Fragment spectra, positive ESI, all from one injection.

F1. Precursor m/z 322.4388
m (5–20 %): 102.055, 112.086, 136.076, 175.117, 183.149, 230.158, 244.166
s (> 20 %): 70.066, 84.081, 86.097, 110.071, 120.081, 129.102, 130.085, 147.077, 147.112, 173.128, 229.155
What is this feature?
Small ions: 112.086 C5H10N3+, 110.071 C5H8N3+, 102.055 C4H8NO2+, 86.097 C5H12N+, 84.081 C5H10N+. Eluted at 2.7 min.

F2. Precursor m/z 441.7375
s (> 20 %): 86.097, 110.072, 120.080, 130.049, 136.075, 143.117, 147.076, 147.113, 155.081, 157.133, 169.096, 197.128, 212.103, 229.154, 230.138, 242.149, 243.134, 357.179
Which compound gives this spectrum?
Small ions: 157.133 C8H17N2O+, 155.081 C7H11N2O2+, 147.076 C5H11N2O3+, 136.075 C8H10NO+, 130.049 C5H8NO3+. Eluted at 2.8 min.

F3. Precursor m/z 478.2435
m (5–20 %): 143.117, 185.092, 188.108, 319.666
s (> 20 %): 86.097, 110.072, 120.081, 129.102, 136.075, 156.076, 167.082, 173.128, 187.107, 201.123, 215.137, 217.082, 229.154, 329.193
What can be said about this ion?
Small ions: 156.076 C6H10N3O2+, 143.117 C7H15N2O+, 136.075 C8H10NO+. Eluted at 2.7 min.

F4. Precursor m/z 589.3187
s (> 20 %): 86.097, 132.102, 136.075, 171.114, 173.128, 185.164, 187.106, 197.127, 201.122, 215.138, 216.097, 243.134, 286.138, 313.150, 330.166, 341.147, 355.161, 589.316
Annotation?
Tentative composition C25H45N6O10+. Eluted at 2.9 min.
Assigned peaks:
  m/z 86.097 C5H12N+
  m/z 132.102 C6H14NO2+
  m/z 136.075 C8H10NO+
  m/z 173.128 C8H17N2O2+
  m/z 185.164 C10H21N2O+
  m/z 197.127 C8H15N5O+•
  m/z 201.122 C9H17N2O3+
  m/z 215.138 C10H19N2O3+
  m/z 216.097 C8H14N3O4+
  m/z 286.138 C12H20N3O5+
  m/z 330.166 C14H24N3O6+
  m/z 341.147 C16H23NO7+•
  m/z 355.161 C15H23N4O6+
  m/z 589.316 C25H45N6O10+ precursor

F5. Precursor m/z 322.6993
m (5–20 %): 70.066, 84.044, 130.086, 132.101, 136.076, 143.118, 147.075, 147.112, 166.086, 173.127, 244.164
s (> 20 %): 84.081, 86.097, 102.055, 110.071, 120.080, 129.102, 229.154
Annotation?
Small ions: 102.055 C4H8NO2+, 86.097 C5H12N+, 84.081 C5H10N+, 84.044 C4H6NO+. Eluted at 2.8 min.

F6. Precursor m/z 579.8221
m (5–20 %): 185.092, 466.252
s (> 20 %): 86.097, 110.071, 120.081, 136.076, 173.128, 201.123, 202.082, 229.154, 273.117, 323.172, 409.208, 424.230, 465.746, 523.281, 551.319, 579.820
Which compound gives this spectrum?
Small ions: 136.076 C8H10NO+, 110.071 C5H8N3+. Eluted at 2.8 min.

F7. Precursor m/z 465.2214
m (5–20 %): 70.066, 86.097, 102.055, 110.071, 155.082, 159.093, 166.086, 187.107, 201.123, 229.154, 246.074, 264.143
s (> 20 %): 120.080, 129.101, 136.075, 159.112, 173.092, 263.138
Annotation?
Small ions: 173.092 C7H13N2O3+, 159.112 C7H15N2O2+, 155.082 C7H11N2O2+, 110.071 C5H8N3+, 102.055 C4H8NO2+, 86.097 C5H12N+. Formula candidates: C17H34N6O7P+ (95% of fragment height). Eluted at 2.8 min.

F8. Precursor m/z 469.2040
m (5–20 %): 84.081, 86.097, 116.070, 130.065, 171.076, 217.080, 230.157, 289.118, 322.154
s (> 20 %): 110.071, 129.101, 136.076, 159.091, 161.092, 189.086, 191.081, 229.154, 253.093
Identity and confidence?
Small ions: 161.092 C6H13N2O3+, 159.091 C10H11N2+, 136.076 C8H10NO+, 130.065 C9H8N+, 116.070 C5H10NO2+, 84.081 C5H10N+. Formula candidates: C19H29N6O8+ (87% of fragment height). Eluted at 2.8 min.

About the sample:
Species: Mus musculus
MS platform: impact
Sample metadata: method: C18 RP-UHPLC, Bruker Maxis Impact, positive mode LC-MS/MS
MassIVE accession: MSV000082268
